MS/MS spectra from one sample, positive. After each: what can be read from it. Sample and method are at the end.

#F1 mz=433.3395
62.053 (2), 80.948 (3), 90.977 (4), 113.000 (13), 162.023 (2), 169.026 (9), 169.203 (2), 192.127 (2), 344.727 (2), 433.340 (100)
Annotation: Best ion formula, uncertain: C26H45N2O3+. A better scan would help confirm this. Elutes at 7.2 min.

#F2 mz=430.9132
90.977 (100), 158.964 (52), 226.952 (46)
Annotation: Probably not a sample metabolite as such: salt cluster ion, C6H6O12Na7+. Elutes at 7.2 min.

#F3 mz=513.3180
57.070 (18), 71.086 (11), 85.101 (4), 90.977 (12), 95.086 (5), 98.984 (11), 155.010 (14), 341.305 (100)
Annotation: A weak lead: LPG 18:0, C24H49O9P, [M+H]+. Elutes at 7.2 min.
Annotated peaks: 57.070 C4H9+; 71.086 C5H11+; 85.101 C6H13+; 95.086 C7H11+; 98.984 H4O4P+; 155.010 C3H8O5P+; 341.305 C21H41O3+

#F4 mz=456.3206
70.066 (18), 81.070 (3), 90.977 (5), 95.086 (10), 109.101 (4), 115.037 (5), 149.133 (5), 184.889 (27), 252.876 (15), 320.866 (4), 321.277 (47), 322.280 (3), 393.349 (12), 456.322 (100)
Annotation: Low-mass fragments fit 149.133 C11H17+, 109.101 C8H13+, 95.086 C7H11+, 81.070 C6H9+, 70.066 C4H8N+. Commonly read as 70.066 (proline immonium), though other structures fit. Elutes at 7.2 min.

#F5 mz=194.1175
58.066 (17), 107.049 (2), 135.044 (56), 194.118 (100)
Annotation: Tentatively (4-carboxyphenyl)methyl-trimethylazanium, C[N+](C)(C)Cc1ccc(C(=O)O)cc1 (C11H16NO2, [M]+). Elutes at 7.2 min.
Possible structures for C11H16NO2 [M]+ (probability): (4-carboxyphenyl)methyl-trimethylazanium, C[N+](C)(C)Cc1ccc(C(=O)O)cc1: 0.58; (3-carboxyphenyl)methyl-trimethylazanium, C[N+](C)(C)Cc1cccc(C(=O)O)c1: 0.06; other: 0.36
Annotated peaks: 58.066 C3H8N+; 107.049 C7H7O+; 135.044 C8H7O2+; 194.118 C11H16NO2+ precursor

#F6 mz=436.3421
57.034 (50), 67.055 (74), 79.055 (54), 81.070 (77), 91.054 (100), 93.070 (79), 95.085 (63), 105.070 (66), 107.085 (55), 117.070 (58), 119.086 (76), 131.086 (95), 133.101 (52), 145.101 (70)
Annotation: A weak lead: MG 23:5, C26H42O4, [M+NH4]+. Elutes at 7.2 min.
Annotated peaks: 57.034 C3H5O+; 67.055 C5H7+; 79.055 C6H7+; 81.070 C6H9+; 91.054 C7H7+; 93.070 C7H9+; 95.085 C7H11+; 105.070 C8H9+; 107.085 C8H11+; 117.070 C9H9+; 119.086 C9H11+; 131.086 C10H11+; 133.101 C10H13+; 145.101 C11H13+

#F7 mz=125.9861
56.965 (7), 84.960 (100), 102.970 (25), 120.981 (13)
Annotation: Probably not a sample metabolite as such: calcium adduct ion, CaC3H4NO2+. Elutes at 7.3 min.

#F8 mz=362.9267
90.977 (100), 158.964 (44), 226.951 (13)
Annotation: Probably not a sample metabolite as such: salt cluster ion, C5H5O10Na6+. Elutes at 7.3 min.
